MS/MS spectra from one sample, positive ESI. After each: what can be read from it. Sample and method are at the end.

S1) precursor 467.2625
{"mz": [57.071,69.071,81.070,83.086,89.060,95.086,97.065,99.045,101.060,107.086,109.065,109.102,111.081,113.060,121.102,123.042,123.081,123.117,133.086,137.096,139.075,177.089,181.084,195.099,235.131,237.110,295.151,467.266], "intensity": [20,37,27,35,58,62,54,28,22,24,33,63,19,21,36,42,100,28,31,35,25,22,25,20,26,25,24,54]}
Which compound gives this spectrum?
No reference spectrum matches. Formula candidates: C20H39N2O10+ (100% of fragment height). By mass alone: 89.060 C4H9O2+, 83.086 C6H11+, 69.071 C5H9+, 57.071 C4H9+. tR 612 s.

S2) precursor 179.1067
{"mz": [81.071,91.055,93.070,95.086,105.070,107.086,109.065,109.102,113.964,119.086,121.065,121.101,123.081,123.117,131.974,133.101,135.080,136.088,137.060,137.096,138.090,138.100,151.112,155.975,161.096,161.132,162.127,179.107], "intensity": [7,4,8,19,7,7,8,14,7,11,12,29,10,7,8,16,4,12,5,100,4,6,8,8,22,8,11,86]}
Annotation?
Likely formula C11H14O2 ([M+H]+, ion C11H15O2+). Class: Organooxygen compounds. tR 617 s.
Peak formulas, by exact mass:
  81.071 C6H9+
  93.070 C7H9+
  95.086 C7H11+
  105.070 C8H9+
  107.086 C8H11+
  109.065 C7H9O+
  109.102 C8H13+
  119.086 C9H11+
  121.065 C8H9O+
  133.101 C10H13+
  135.080 C9H11O+
  137.060 C8H9O2+
  151.112 C10H15O+
  161.096 C11H13O+
  179.107 C11H15O2+ (precursor)
Structure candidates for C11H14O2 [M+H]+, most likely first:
  3-acetyl-2,4,4-trimethylcyclohexa-2,5-dien-1-one, CC(=O)C1=C(C)C(=O)C=CC1(C)C, p=0.16
  2,6-dimethyl-6-(2-oxopropyl)cyclohexa-2,4-dien-1-one, CC(=O)CC1(C)C=CC=C(C)C1=O, p=0.10
  5-acetyl-4,6,6-trimethylcyclohexa-2,4-dien-1-one, CC(=O)C1=C(C)C=CC(=O)C1(C)C, p=0.07
  other, p=0.67

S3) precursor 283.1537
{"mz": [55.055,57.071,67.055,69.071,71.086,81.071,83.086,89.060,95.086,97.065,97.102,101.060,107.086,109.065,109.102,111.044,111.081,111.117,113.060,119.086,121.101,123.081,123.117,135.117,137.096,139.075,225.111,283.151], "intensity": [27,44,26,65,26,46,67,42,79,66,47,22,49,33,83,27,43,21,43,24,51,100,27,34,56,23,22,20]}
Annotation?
Likely formula C15H22O5 ([M+H]+, ion C15H23O5+). tR 624 s.
Peak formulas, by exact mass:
  55.055 C4H7+
  57.071 C4H9+
  67.055 C5H7+
  69.071 C5H9+
  71.086 C5H11+
  81.071 C6H9+
  83.086 C6H11+
  89.060 C4H9O2+
  95.086 C7H11+
  97.065 C6H9O+
  97.102 C7H13+
  101.060 C5H9O2+
  107.086 C8H11+
  109.065 C7H9O+
  109.102 C8H13+
  111.044 C6H7O2+
  111.081 C7H11O+
  111.117 C8H15+
  113.060 C6H9O2+
  119.086 C9H11+
  139.075 C8H11O2+
  225.111 C12H17O4+

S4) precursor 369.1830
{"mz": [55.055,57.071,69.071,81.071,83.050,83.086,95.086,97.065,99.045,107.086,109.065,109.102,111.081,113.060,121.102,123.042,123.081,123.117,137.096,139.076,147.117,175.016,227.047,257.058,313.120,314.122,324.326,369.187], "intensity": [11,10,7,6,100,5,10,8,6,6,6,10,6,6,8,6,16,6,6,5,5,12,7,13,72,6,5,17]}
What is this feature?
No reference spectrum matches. Formula candidates: C19H30O5P+ (97% of fragment height). Precursor loses C4H8 to 313.120. By mass alone: 83.086 C6H11+, 81.071 C6H9+, 69.071 C5H9+, 57.071 C4H9+, 55.055 C4H7+. tR 632 s.

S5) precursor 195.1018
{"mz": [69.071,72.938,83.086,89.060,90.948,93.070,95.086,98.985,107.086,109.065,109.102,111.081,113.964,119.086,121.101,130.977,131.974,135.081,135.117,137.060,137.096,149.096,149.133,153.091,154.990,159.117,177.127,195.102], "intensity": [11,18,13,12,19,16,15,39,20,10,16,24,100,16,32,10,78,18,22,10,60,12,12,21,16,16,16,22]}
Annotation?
Likely formula C11H14O3 ([M+H]+, ion C11H15O3+). tR 648 s.

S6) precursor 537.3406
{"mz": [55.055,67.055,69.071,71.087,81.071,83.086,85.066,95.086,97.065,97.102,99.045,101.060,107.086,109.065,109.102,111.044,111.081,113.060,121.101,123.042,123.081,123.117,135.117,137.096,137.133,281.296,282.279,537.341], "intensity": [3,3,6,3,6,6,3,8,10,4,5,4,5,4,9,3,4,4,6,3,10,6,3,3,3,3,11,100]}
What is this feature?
Tentative composition C28H50NaO8+. Another ion of the same compound would help confirm this. tR 652 s.
Peak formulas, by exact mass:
  55.055 C4H7+
  67.055 C5H7+
  69.071 C5H9+
  71.087 C5H11+
  81.071 C6H9+
  83.086 C6H11+
  85.066 C5H9O+
  95.086 C7H11+
  97.065 C6H9O+
  97.102 C7H13+
  99.045 C5H7O2+
  101.060 C5H9O2+
  107.086 C8H11+
  109.065 C7H9O+
  109.102 C8H13+
  111.044 C6H7O2+
  111.081 C7H11O+
  113.060 C6H9O2+
  123.042 C5H8NaO2+
  137.133 C10H17+
  537.341 C28H50NaO8+ (precursor)

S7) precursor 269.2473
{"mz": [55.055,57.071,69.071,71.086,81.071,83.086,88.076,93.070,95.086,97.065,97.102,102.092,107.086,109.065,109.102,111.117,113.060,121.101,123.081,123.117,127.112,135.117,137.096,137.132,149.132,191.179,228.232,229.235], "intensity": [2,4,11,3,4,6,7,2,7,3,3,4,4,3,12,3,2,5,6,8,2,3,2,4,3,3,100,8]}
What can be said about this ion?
Tentative composition C17H33O2+. Some main peaks are unassigned, so the spectrum may be mixed. tR 695 s.

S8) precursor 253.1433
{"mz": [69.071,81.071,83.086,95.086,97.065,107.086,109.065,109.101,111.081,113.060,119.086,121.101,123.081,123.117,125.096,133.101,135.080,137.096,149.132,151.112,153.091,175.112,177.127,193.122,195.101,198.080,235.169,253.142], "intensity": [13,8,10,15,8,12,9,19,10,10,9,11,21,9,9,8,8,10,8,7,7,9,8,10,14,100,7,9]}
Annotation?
Likely formula C14H20O4 ([M+H]+, ion C14H21O4+). tR 699 s.
Peak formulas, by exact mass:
  69.071 C5H9+
  81.071 C6H9+
  83.086 C6H11+
  95.086 C7H11+
  97.065 C6H9O+
  107.086 C8H11+
  109.065 C7H9O+
  109.101 C8H13+
  111.081 C7H11O+
  113.060 C6H9O2+
  119.086 C9H11+
  133.101 C10H13+
  135.080 C9H11O+
  149.132 C11H17+
  151.112 C10H15O+
  153.091 C9H13O2+
  175.112 C12H15O+
  177.127 C12H17O+
  193.122 C12H17O2+
  195.101 C11H15O3+
  253.142 C14H21O4+ (precursor)

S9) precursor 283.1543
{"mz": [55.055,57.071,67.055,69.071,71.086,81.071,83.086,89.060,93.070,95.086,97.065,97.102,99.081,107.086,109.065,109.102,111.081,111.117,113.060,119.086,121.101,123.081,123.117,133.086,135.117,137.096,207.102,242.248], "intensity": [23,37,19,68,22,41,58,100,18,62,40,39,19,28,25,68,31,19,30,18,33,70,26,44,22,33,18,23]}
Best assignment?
Likely formula C15H22O5 ([M+H]+, ion C15H23O5+). tR 704 s.
Peak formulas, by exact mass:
  55.055 C4H7+
  57.071 C4H9+
  67.055 C5H7+
  69.071 C5H9+
  71.086 C5H11+
  81.071 C6H9+
  83.086 C6H11+
  89.060 C4H9O2+
  93.070 C7H9+
  95.086 C7H11+
  97.065 C6H9O+
  97.102 C7H13+
  99.081 C6H11O+
  107.086 C8H11+
  109.065 C7H9O+
  109.102 C8H13+
  111.081 C7H11O+
  111.117 C8H15+
  113.060 C6H9O2+
  119.086 C9H11+
  133.086 C6H13O3+
  207.102 C12H15O3+

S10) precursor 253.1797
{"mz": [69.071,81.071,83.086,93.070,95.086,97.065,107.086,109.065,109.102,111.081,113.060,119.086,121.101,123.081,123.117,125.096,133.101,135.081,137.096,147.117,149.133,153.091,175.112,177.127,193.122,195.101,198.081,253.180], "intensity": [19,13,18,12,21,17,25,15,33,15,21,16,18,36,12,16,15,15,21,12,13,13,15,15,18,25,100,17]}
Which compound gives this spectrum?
Composition C15H25O3+; not identified further. tR 765 s.
Peak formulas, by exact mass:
  69.071 C5H9+
  81.071 C6H9+
  83.086 C6H11+
  93.070 C7H9+
  95.086 C7H11+
  97.065 C6H9O+
  107.086 C8H11+
  109.065 C7H9O+
  109.102 C8H13+
  111.081 C7H11O+
  113.060 C6H9O2+
  119.086 C9H11+
  133.101 C10H13+
  135.081 C9H11O+
  147.117 C11H15+
  149.133 C11H17+
  153.091 C9H13O2+
  175.112 C12H15O+
  177.127 C12H17O+
  193.122 C12H17O2+
  195.101 C11H15O3+
  253.180 C15H25O3+ (precursor)

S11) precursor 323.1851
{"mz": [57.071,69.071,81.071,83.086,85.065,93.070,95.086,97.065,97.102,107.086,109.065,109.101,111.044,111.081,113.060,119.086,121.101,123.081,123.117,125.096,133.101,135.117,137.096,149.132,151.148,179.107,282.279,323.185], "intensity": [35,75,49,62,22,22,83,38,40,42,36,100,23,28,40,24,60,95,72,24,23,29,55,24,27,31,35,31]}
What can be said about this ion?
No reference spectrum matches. Formula candidates: C18H27O5+ (96% of fragment height). By mass alone: 97.102 C7H13+, 83.086 C6H11+, 69.071 C5H9+, 57.071 C4H9+. tR 765 s.

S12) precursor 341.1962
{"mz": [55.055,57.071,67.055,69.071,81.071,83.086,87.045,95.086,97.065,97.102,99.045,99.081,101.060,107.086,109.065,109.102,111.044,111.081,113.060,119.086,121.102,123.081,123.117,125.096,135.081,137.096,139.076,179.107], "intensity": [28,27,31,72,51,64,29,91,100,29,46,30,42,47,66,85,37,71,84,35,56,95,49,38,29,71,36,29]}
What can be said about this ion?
Tentative composition C18H29O6+. tR 794 s.
Peak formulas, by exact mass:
  55.055 C4H7+
  57.071 C4H9+
  67.055 C5H7+
  69.071 C5H9+
  81.071 C6H9+
  83.086 C6H11+
  87.045 C4H7O2+
  95.086 C7H11+
  97.065 C6H9O+
  97.102 C7H13+
  99.045 C5H7O2+
  99.081 C6H11O+
  101.060 C5H9O2+
  107.086 C8H11+
  109.065 C7H9O+
  109.102 C8H13+
  111.044 C6H7O2+
  111.081 C7H11O+
  113.060 C6H9O2+
  119.086 C9H11+
  135.081 C9H11O+
  139.076 C8H11O2+
  179.107 C11H15O2+

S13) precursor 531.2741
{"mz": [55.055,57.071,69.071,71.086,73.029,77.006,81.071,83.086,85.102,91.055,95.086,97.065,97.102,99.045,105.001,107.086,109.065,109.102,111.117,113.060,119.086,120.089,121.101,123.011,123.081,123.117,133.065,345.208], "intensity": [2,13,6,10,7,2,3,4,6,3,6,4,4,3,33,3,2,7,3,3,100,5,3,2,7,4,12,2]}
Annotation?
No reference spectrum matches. Formula: undetermined. By mass alone: 85.102 C6H13+, 73.029 C3H5O2+, 71.086 C5H11+, 69.071 C5H9+, 57.071 C4H9+. tR 810 s.

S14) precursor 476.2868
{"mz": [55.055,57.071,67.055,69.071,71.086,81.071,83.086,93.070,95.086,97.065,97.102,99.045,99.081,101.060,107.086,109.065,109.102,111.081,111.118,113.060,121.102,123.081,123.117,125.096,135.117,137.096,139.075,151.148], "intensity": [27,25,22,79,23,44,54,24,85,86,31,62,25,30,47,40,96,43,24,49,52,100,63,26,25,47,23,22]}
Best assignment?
Tentative composition C23H42NO9+. tR 816 s.
Peak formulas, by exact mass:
  55.055 C4H7+
  57.071 C4H9+
  67.055 C5H7+
  69.071 C5H9+
  71.086 C5H11+
  81.071 C6H9+
  83.086 C6H11+
  93.070 C7H9+
  95.086 C7H11+
  97.065 C6H9O+
  97.102 C7H13+
  99.045 C5H7O2+
  99.081 C6H11O+
  101.060 C5H9O2+
  107.086 C8H11+
  109.065 C7H9O+
  109.102 C8H13+
  111.081 C7H11O+
  111.118 C8H15+
  113.060 C6H9O2+
  139.075 C8H11O2+
  151.148 C11H19+

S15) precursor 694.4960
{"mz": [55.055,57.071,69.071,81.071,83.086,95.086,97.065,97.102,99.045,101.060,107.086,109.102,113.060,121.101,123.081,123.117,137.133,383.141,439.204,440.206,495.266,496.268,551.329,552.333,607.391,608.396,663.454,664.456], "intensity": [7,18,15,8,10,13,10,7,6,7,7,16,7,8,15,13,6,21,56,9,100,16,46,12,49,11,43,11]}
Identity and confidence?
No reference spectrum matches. Formula: undetermined. Precursor loses CH5N to 663.454. By mass alone: 97.102 C7H13+, 83.086 C6H11+, 69.071 C5H9+, 57.071 C4H9+, 55.055 C4H7+. tR 869 s.

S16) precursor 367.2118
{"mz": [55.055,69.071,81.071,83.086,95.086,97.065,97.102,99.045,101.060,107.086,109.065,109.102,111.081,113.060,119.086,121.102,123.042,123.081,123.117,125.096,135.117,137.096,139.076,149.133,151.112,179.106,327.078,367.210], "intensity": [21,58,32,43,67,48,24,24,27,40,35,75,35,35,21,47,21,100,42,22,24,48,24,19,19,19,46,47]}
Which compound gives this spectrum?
Tentative composition C20H31O6+. tR 875 s.
Peak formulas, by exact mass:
  55.055 C4H7+
  69.071 C5H9+
  81.071 C6H9+
  83.086 C6H11+
  95.086 C7H11+
  97.065 C6H9O+
  97.102 C7H13+
  99.045 C5H7O2+
  101.060 C5H9O2+
  107.086 C8H11+
  109.065 C7H9O+
  109.102 C8H13+
  111.081 C7H11O+
  113.060 C6H9O2+
  119.086 C9H11+
  139.076 C8H11O2+
  149.133 C11H17+
  151.112 C10H15O+
  179.106 C11H15O2+
  367.210 C20H31O6+ (precursor)

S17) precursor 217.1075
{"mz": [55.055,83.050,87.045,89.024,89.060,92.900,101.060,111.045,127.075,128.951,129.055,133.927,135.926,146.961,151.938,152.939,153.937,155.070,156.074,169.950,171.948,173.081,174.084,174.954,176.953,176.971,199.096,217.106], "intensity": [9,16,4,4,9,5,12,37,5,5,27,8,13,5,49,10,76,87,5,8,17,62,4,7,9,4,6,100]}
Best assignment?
Tentatively Lactone G (AA-DEG), O=C1CCCCC(=O)OCCOCCO1 (C10H16O5, [M+H]+). tR 886 s.
Peak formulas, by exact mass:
  55.055 C4H7+
  83.050 C5H7O+
  87.045 C4H7O2+
  89.024 C3H5O3+
  89.060 C4H9O2+
  101.060 C5H9O2+
  111.045 C6H7O2+
  127.075 C7H11O2+
  129.055 C6H9O3+
  155.070 C8H11O3+
  173.081 C8H13O4+
  199.096 C10H15O4+
  217.106 C10H17O5+ (precursor)
Structure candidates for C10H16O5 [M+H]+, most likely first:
  Lactone G (AA-DEG), O=C1CCCCC(=O)OCCOCCO1, p=0.65
  other, p=0.35

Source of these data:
Source given for the study: environmental samples
Method: laboratory 12
Extract: PPL solid-phase extraction
Study: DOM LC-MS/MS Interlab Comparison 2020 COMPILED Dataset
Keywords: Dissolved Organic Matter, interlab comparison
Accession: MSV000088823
